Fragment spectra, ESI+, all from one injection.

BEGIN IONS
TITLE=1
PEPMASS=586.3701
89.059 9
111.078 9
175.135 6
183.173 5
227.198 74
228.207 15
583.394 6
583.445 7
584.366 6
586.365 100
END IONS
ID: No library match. Formula candidates: C29H52N3O9+ (score 0.14, explains 62%). Retention 504 s.

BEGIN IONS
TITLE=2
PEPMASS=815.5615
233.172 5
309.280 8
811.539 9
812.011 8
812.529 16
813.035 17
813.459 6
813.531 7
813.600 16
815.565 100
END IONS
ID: Tentative composition C42H82NNaO10P+. What was isolated is the M+1 isotope of that ion. Retention 507 s.

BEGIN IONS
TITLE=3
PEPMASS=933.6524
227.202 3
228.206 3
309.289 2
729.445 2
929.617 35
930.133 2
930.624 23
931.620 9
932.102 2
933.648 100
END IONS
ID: Tentative composition C48H94NaO15+. This ion alone may not settle the call. Retention 514 s.

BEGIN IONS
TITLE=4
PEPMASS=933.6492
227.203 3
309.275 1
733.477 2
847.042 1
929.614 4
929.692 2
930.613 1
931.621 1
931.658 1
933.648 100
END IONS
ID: Tentative composition C48H94NaO15+. This ion alone may not settle the call. Retention 516 s.

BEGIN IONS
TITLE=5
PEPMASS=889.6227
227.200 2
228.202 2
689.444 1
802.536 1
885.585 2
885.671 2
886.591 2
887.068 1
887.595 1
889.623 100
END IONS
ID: Tentative composition C46H90NaO14+. A better scan would help confirm this. Retention 518 s.

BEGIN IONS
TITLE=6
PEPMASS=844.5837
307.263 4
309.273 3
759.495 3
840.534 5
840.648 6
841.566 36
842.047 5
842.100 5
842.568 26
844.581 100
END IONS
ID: Tentative composition C47H84NNaO8P+. This ion alone may not settle the call. Retention 518 s.

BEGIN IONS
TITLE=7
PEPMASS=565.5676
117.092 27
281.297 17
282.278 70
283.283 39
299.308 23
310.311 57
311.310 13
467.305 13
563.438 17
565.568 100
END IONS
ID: Tentative composition C36H73N2O2+. Retention 519 s.

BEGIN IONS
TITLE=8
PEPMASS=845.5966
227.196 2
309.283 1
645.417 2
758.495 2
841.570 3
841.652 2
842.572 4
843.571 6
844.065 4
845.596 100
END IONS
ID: Tentative composition C44H86NaO13+. A better scan would help confirm this. Retention 519 s.

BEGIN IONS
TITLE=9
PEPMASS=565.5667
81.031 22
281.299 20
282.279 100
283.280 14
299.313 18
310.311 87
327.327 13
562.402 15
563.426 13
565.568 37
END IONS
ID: Tentative composition C36H73N2O2+. Retention 519 s.
Candidates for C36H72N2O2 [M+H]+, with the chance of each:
N-[2-(hexadecanoylamino)ethyl]octadecanamide, CCCCCCCCCCCCCCCCCC(=O)NCCNC(=O)CCCCCCCCCCCCCCC, p=0.14
N-[4-(hexadecanoylamino)butyl]hexadecanamide, CCCCCCCCCCCCCCCC(=O)NCCCCNC(=O)CCCCCCCCCCCCCCC, p=0.05
other, p=0.81
Peak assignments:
565.568 = C36H73N2O2+ (precursor)
310.311 = C20H40NO+
282.279 = C18H36NO+

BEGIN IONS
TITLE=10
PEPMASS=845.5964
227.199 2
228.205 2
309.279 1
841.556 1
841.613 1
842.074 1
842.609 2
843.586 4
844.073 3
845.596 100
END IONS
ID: Tentative composition C44H86NaO13+. A better scan would help confirm this. Retention 520 s.

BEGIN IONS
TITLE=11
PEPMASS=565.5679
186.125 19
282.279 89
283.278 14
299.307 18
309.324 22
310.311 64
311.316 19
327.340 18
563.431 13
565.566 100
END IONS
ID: Tentative composition C36H73N2O2+. Retention 520 s.
Candidates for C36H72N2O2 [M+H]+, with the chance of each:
N-[2-(hexadecanoylamino)ethyl]octadecanamide, CCCCCCCCCCCCCCCCCC(=O)NCCNC(=O)CCCCCCCCCCCCCCC, p=0.21
N-[4-(hexadecanoylamino)butyl]hexadecanamide, CCCCCCCCCCCCCCCC(=O)NCCCCNC(=O)CCCCCCCCCCCCCCC, p=0.06
other, p=0.73
Peak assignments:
565.566 = C36H73N2O2+ (precursor)
310.311 = C20H40NO+
282.279 = C18H36NO+

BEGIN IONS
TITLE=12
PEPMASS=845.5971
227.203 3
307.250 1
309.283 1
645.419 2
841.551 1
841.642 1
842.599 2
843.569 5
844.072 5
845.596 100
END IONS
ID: Tentative composition C44H86NaO13+. A better scan would help confirm this. Retention 521 s.

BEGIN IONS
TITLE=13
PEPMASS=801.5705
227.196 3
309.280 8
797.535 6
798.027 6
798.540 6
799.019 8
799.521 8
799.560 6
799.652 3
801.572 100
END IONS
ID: Tentative composition C42H82NaO12+. A better scan would help confirm this. Retention 521 s.

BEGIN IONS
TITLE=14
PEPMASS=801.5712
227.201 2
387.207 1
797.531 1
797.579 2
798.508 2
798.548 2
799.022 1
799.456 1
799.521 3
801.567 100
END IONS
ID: Tentative composition C42H82NaO12+. A better scan would help confirm this. Retention 522 s.

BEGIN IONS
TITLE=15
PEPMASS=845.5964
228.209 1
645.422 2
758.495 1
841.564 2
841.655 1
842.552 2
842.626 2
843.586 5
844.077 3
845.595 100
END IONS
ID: Tentative composition C44H86NaO13+. A better scan would help confirm this. Retention 522 s.

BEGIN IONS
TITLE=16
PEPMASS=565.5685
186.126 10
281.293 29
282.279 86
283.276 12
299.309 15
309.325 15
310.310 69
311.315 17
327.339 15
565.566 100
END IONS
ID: Tentatively N-[2-(hexadecanoylamino)ethyl]octadecanamide, CCCCCCCCCCCCCCCCCC(=O)NCCNC(=O)CCCCCCCCCCCCCCC or a related isomer (C36H72N2O2, [M+H]+). A better scan would help confirm this. Retention 522 s.
Candidates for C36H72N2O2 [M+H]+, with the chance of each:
N-[2-(hexadecanoylamino)ethyl]octadecanamide, CCCCCCCCCCCCCCCCCC(=O)NCCNC(=O)CCCCCCCCCCCCCCC, p=0.66
other, p=0.34
Peak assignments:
565.566 = C36H73N2O2+ (precursor)
310.310 = C20H40NO+
309.325 = C20H41N2+
282.279 = C18H36NO+

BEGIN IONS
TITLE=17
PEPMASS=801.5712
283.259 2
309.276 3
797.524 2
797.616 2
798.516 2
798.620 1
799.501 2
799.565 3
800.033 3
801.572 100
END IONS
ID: Tentative composition C42H82NaO12+. A better scan would help confirm this. Retention 524 s.

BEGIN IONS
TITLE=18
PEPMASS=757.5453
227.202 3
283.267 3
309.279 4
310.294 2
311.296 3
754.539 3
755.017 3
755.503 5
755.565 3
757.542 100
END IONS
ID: Tentative composition C40H78NaO11+. This ion alone may not settle the call. Retention 525 s.

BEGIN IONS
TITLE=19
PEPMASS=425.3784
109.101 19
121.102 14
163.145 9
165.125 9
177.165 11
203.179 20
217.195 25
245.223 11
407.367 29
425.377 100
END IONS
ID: Ion formula C30H49O+; adduct and structure open. Retention 528 s.

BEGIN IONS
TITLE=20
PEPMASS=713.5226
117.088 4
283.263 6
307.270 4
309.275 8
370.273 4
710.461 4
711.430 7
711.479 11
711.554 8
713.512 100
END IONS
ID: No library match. No confident formula. Retention 530 s.

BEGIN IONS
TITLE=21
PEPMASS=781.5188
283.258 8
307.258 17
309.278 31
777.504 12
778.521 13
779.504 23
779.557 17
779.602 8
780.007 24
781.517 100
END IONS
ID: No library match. No confident formula. Retention 531 s.

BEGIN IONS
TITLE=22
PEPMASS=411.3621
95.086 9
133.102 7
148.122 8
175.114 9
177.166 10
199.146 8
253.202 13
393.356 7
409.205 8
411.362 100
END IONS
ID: Tentative composition C29H47O+. A better scan would help confirm this. Retention 539 s.

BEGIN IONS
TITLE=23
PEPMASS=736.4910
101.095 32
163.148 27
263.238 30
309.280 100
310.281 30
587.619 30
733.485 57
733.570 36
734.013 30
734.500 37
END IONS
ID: Tentative composition C41H71NO8P+. Retention 540 s.

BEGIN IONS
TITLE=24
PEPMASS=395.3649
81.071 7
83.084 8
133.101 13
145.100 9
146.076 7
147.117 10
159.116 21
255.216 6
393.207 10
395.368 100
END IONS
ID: Tentative composition C29H47+. A better scan would help confirm this. Retention 544 s.

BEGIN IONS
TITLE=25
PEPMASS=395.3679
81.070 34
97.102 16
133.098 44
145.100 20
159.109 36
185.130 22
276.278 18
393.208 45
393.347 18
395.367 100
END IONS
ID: Ion formula C29H47+; adduct and structure open. A better scan would help confirm this. Some main peaks are unassigned, so the spectrum may be mixed. Retention 545 s.

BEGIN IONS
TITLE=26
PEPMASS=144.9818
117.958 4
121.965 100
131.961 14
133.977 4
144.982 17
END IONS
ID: Reads as inorganic or metal-containing ion. Retention 566 s.

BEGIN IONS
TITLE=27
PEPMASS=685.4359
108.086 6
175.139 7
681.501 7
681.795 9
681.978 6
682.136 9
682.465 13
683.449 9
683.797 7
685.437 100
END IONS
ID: Ion formula C42H63NaO4P+; adduct and structure open. This ion alone may not settle the call. Retention 597 s.

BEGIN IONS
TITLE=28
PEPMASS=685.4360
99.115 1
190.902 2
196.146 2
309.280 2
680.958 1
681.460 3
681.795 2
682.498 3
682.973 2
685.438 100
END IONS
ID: Ion formula C42H63NaO4P+; adduct and structure open. This ion alone may not settle the call. Retention 599 s.

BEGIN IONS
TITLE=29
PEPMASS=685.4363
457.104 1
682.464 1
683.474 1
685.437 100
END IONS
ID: Ion formula C42H63NaO4P+; adduct and structure open. This ion alone may not settle the call. Retention 601 s.

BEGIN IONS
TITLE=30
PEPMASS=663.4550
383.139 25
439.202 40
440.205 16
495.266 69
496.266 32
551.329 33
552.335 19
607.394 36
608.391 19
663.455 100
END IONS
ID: Likely Tris(2,4-di-tert-butylphenyl)phosphate, CC(C)(C)c1ccc(OP(=O)(Oc2ccc(C(C)(C)C)cc2C(C)(C)C)Oc2ccc(C(C)(C)C)cc2C(C)(C)C)c(C(C)(C)C)c1 (C42H63O4P, [M+H]+). Retention 602 s.
Candidates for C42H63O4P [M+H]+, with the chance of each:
Tris(2,4-di-tert-butylphenyl)phosphate, CC(C)(C)c1ccc(OP(=O)(Oc2ccc(C(C)(C)C)cc2C(C)(C)C)Oc2ccc(C(C)(C)C)cc2C(C)(C)C)c(C(C)(C)C)c1, p=0.80
other, p=0.20
Peak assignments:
663.455 = C42H64O4P+ (precursor)
552.335 = C34H49O4P+•
551.329 = C34H48O4P+ (loss of C8H16)
495.266 = C30H40O4P+ (loss of C12H24)
439.202 = C26H32O4P+
383.139 = C22H24O4P+

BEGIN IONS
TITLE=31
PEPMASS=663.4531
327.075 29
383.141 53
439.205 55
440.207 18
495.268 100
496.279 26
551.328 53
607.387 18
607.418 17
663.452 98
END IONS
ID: Ion formula C42H64O4P+; adduct and structure open. Retention 603 s.

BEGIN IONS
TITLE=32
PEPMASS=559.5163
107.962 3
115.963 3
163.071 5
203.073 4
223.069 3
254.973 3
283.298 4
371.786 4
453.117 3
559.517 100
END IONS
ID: Ion formula C34H68N2NaO2+; adduct and structure open. This ion alone may not settle the call. Retention 615 s.

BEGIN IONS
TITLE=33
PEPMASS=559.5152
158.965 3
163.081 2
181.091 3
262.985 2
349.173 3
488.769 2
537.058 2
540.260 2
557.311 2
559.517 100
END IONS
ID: Tentative composition C34H68N2NaO2+. This ion alone may not settle the call. Retention 616 s.

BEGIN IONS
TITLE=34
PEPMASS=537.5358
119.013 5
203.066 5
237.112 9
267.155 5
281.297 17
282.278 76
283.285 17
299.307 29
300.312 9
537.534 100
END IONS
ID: C34H69N2O2+; most likely C34H68N2O2 as [M+H]+. No structure assigned. A better scan would help confirm this. Retention 618 s.
Candidates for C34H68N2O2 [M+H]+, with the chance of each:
N-[2-(hexadecanoylamino)ethyl]hexadecanamide, CCCCCCCCCCCCCCCC(=O)NCCNC(=O)CCCCCCCCCCCCCCC, p=0.28
2-hexyl-N-[2-(2-hexyldecanoylamino)ethyl]decanamide, CCCCCCCCC(CCCCCC)C(=O)NCCNC(=O)C(CCCCCC)CCCCCCCC, p=0.06
other, p=0.66
Peak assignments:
537.534 = C34H69N2O2+ (precursor)
282.278 = C18H36NO+
